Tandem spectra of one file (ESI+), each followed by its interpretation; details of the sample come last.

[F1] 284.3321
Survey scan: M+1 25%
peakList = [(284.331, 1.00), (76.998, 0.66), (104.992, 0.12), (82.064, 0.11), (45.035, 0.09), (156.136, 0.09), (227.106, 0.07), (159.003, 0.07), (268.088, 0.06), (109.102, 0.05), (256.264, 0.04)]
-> Tentative composition C19H42N+. This scan alone may not settle the call. Retention time: 15.5 min. CE 20.

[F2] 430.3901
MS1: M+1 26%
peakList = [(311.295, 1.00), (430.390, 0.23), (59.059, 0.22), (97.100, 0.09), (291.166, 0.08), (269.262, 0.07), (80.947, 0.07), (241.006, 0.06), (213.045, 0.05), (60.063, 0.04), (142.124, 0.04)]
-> Tentative formulas, best first: C25H52NO4+ (27% of fragment height). Retention time: 15.6 min. CE 20.

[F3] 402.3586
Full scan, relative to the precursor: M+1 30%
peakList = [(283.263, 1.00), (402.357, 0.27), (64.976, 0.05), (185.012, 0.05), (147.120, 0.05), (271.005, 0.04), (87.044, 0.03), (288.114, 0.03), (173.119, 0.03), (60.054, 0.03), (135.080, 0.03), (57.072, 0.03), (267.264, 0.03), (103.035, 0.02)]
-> Tentative formulas, best first: C23H48NO4+ (40% of fragment height). Retention time: 15.7 min. CE 20.

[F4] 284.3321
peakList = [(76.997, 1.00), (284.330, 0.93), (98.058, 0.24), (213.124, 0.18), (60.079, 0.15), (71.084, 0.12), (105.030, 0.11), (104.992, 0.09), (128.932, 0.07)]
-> Tentative composition C19H42N+. Some main peaks are unassigned, so the spectrum may be mixed. Retention time: 15.6 min. CE 20.

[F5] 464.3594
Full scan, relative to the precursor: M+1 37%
peakList = [(171.139, 1.00, "C10H19O2+"), (213.007, 0.33), (57.070, 0.22, "C4H9+"), (241.000, 0.17), (120.985, 0.12), (76.997, 0.12), (89.060, 0.10), (228.980, 0.09), (195.122, 0.06, "C8H19O5+"), (186.998, 0.06), (172.141, 0.06), (158.998, 0.06), (256.976, 0.05), (390.995, 0.05)]
-> Tentatively Tetraethylene glycol di(2-ethylhexanoate), CCCCC(CC)C(=O)OCCOCCOCCOCCOC(=O)C(CC)CCCC (C24H46O7, [M+NH4]+). This scan alone may not settle the call. Retention time: 15.7 min. CE 20.
Possible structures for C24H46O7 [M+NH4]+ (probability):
  Tetraethylene glycol di(2-ethylhexanoate), CCCCC(CC)C(=O)OCCOCCOCCOCCOC(=O)C(CC)CCCC: 0.62
  2-[2-[2-(2-octanoyloxyethoxy)ethoxy]ethoxy]ethyl octanoate, CCCCCCCC(=O)OCCOCCOCCOCCOC(=O)CCCCCCC: 0.03
  CCCCCCCC(=O)OCCOCCOCCOCCOC(=O)C(CC)CCCC: 0.03
  none of these: 0.32

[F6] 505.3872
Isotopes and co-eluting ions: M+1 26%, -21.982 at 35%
peakList = [(59.060, 1.00, "C2H7N2+"), (307.048, 0.06), (262.241, 0.05), (245.151, 0.04), (189.128, 0.04), (76.998, 0.04), (130.160, 0.04), (213.004, 0.03), (140.110, 0.02), (228.983, 0.02)]
-> Tentative composition C26H53N2O7+. Another ion of the same compound would help confirm this. Retention time: 15.7 min. CE 20.

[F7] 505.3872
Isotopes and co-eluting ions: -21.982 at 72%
peakList = [(59.061, 1.00, "C2H7N2+"), (148.106, 0.07), (379.363, 0.06), (259.053, 0.05), (256.980, 0.05), (338.182, 0.04), (209.970, 0.04), (104.992, 0.03), (470.191, 0.03), (42.035, 0.02)]
-> Tentative composition C26H53N2O7+. Another ion of the same compound would help confirm this. Retention time: 15.6 min. CE 20.

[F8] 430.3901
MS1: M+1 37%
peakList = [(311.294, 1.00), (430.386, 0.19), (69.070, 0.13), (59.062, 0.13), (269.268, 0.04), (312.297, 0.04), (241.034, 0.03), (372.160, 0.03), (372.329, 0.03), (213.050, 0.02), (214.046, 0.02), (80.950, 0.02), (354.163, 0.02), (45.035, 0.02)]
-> Tentative formulas, best first: C25H52NO4+ (40% of fragment height). If C25H52NO4+: fragment formulas: 311.294 C20H39O2+, 69.070 C5H9+. Retention time: 15.6 min. CE 20.

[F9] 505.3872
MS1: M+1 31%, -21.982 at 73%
peakList = [(59.061, 1.00, "C2H7N2+"), (187.998, 0.07), (238.986, 0.05), (284.262, 0.04), (188.953, 0.03)]
-> Tentative composition C26H53N2O7+. Another ion of the same compound would help confirm this. Retention time: 15.5 min. CE 20.

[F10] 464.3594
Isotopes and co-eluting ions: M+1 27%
peakList = [(171.138, 1.00, "C10H19O2+"), (241.001, 0.20), (213.007, 0.15), (159.001, 0.14), (59.062, 0.10), (57.068, 0.08), (294.923, 0.08), (92.972, 0.06), (448.199, 0.04), (241.038, 0.03), (76.999, 0.03), (287.158, 0.03), (342.246, 0.03), (104.995, 0.02)]
-> Tentatively Tetraethylene glycol di(2-ethylhexanoate), CCCCC(CC)C(=O)OCCOCCOCCOCCOC(=O)C(CC)CCCC (C24H46O7, [M+NH4]+). Retention time: 15.6 min. CE 20.
Possible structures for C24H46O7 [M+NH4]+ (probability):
  Tetraethylene glycol di(2-ethylhexanoate), CCCCC(CC)C(=O)OCCOCCOCCOCCOC(=O)C(CC)CCCC: 0.65
  2-[2-[2-(2-octanoyloxyethoxy)ethoxy]ethoxy]ethyl octanoate, CCCCCCCC(=O)OCCOCCOCCOCCOC(=O)CCCCCCC: 0.04
  CCCCCCCC(=O)OCCOCCOCCOCCOC(=O)C(CC)CCCC: 0.03
  none of these: 0.28

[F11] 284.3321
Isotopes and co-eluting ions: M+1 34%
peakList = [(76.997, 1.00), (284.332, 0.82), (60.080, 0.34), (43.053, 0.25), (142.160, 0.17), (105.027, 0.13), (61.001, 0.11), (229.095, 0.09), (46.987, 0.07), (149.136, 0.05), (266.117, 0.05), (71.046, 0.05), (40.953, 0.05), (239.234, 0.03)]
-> Tentative composition C19H42N+. This scan alone may not settle the call. Retention time: 15.7 min. CE 20.

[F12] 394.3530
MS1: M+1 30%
peakList = [(89.060, 1.00), (195.121, 0.55), (151.095, 0.32), (133.086, 0.31), (45.034, 0.26, "C2H5O+"), (71.084, 0.18), (57.070, 0.16, "C4H9+"), (85.102, 0.13), (142.967, 0.12), (177.111, 0.11), (336.223, 0.09), (214.982, 0.08), (244.999, 0.07), (59.061, 0.03)]
-> Tentative composition C21H48NO5+. This spectrum alone may not be enough to confirm it. Retention time: 15.7 min. CE 20.
Possible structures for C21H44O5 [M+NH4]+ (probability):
  2-[2-[2-(2-tridecoxyethoxy)ethoxy]ethoxy]ethanol, CCCCCCCCCCCCCOCCOCCOCCOCCO: 0.10
  none of these: 0.90

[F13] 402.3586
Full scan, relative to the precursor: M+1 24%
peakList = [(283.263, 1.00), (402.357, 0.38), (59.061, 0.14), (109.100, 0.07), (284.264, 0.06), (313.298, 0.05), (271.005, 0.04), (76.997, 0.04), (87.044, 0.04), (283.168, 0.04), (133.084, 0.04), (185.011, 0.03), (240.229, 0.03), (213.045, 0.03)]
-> Tentative formulas, best first: C23H48NO4+ (39% of fragment height). If C23H48NO4+: assigned ions: 283.263 C18H35O2+, 87.044 C4H7O2+. Retention time: 15.6 min. CE 20.

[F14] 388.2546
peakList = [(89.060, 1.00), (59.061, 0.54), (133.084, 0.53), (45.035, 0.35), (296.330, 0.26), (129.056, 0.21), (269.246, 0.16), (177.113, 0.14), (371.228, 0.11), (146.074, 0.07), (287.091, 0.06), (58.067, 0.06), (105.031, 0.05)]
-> Tentative composition C16H38NO9+. This spectrum alone may not be enough to confirm it. The spectrum may be mixed. Retention time: 15.7 min. CE 20.

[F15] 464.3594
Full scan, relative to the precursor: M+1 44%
peakList = [(171.138, 1.00, "C10H19O2+"), (57.071, 0.28, "C4H9+"), (76.999, 0.22), (59.061, 0.17), (213.009, 0.17), (241.003, 0.08), (195.122, 0.05, "C8H19O5+"), (279.952, 0.05), (74.096, 0.04), (398.328, 0.03), (159.000, 0.03), (383.185, 0.03), (213.045, 0.03), (71.049, 0.02)]
-> Tentatively Tetraethylene glycol di(2-ethylhexanoate), CCCCC(CC)C(=O)OCCOCCOCCOCCOC(=O)C(CC)CCCC (C24H46O7, [M+NH4]+). Retention time: 15.5 min. CE 20.
Possible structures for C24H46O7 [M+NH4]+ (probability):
  Tetraethylene glycol di(2-ethylhexanoate), CCCCC(CC)C(=O)OCCOCCOCCOCCOC(=O)C(CC)CCCC: 0.66
  2-[2-[2-(2-octanoyloxyethoxy)ethoxy]ethoxy]ethyl octanoate, CCCCCCCC(=O)OCCOCCOCCOCCOC(=O)CCCCCCC: 0.04
  CCCCCCCC(=O)OCCOCCOCCOCCOC(=O)C(CC)CCCC: 0.03
  none of these: 0.27

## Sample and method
Source given for the study: Mesocricetus auratus
Instrument: Agilent 6545 QTOF
Sample: material: Brain; chromatography: Reversed phase; Agilent InfinityLab Poroshell 120 EC-C18 (100 x 3mm,2.7um)
Project: Advanced Lipidomics Using UHPLC-ESI-QTOF-MS/MS Reveals Novel Lipids in Hibernating Syrian Hamsters
